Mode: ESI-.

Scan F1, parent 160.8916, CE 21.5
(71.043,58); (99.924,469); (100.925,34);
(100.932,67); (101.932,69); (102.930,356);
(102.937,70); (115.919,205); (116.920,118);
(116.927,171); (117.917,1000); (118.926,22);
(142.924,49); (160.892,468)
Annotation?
Likely inorganic or metal-containing ion. Estimated probability 0.80. The spectrum may be mixed. Elutes at 18.7 min.

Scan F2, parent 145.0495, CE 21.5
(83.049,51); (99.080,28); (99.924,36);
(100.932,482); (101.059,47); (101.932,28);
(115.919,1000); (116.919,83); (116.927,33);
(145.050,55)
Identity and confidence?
Likely inorganic or metal-containing ion. Estimated probability 0.80. The spectrum may be mixed. Elutes at 18.7 min.

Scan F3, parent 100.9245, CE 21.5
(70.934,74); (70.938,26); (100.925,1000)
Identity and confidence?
Likely inorganic or metal-containing ion. A better scan would help confirm this. Estimated probability 0.78. The spectrum may be mixed. Elutes at 18.7 min.

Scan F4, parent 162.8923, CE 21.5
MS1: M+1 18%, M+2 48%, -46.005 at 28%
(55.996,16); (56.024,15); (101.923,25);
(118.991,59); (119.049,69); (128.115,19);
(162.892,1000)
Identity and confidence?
Likely inorganic or metal-containing ion. A better scan would help confirm this. Estimated probability 0.78. Elutes at 18.7 min.

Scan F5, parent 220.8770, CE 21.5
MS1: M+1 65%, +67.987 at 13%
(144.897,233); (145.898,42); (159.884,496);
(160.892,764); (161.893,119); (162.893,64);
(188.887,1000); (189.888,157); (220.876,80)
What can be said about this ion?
Likely inorganic or metal-containing ion. Estimated probability 0.80. Elutes at 18.7 min.

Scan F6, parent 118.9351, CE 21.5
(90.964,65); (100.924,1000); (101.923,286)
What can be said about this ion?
Likely inorganic or metal-containing ion. A better scan would help confirm this. Estimated probability 0.78. The spectrum may be mixed. Elutes at 18.7 min.

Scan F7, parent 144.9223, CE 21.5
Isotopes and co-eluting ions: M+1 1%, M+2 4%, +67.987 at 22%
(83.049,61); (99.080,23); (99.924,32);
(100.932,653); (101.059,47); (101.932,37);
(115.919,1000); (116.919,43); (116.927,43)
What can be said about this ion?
Likely inorganic or metal-containing ion. Estimated probability 0.80. Elutes at 18.7 min.

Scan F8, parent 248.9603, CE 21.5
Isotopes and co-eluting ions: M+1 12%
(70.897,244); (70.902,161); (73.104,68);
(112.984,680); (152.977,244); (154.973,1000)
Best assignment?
Likely inorganic or metal-containing ion. Estimated probability 0.80. Elutes at 18.7 min.

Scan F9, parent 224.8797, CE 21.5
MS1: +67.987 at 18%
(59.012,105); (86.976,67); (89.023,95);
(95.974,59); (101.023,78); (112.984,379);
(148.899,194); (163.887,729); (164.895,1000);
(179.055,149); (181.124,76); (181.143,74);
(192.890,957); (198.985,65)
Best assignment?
Likely inorganic or metal-containing ion. Estimated probability 0.80. Elutes at 18.7 min.

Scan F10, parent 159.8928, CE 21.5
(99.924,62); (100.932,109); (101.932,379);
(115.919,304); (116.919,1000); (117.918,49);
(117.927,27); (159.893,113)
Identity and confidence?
Likely inorganic or metal-containing ion. Estimated probability 0.80. The spectrum may be mixed. Elutes at 18.7 min.

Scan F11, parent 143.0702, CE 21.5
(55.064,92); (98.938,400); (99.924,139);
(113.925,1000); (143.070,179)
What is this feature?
Likely inorganic or metal-containing ion. Estimated probability 0.80. The spectrum may be mixed. Elutes at 18.7 min.

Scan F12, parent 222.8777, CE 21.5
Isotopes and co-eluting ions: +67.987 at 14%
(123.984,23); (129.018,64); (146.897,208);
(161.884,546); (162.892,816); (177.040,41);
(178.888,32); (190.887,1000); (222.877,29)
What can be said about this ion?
Likely inorganic or metal-containing ion. Estimated probability 0.80. Elutes at 18.7 min.

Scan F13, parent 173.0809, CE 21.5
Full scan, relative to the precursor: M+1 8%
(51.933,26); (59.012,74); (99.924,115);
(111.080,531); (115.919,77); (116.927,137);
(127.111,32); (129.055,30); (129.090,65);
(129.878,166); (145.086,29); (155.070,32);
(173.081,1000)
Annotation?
Likely inorganic or metal-containing ion. A better scan would help confirm this. Estimated probability 0.78. Elutes at 18.7 min.

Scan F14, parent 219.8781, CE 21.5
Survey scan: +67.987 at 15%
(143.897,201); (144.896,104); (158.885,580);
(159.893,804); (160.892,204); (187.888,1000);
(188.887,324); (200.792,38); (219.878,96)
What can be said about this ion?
Likely inorganic or metal-containing ion. Estimated probability 0.80. Elutes at 18.7 min.

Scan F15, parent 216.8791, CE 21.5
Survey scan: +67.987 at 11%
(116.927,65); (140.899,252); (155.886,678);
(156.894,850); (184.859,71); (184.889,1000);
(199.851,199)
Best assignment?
Likely inorganic or metal-containing ion. Estimated probability 0.80. Elutes at 18.7 min.

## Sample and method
Organism or sample type: Solanum lycopersicum
Instrument: Thermo Q Exactive Plus Orbitrap
Extract: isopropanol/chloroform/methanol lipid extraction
Method: C30 reversed phase, negative mode
Strain: Moneymaker
Material: roots
Treatment: hypoxia (48 h waterlogging)
Sample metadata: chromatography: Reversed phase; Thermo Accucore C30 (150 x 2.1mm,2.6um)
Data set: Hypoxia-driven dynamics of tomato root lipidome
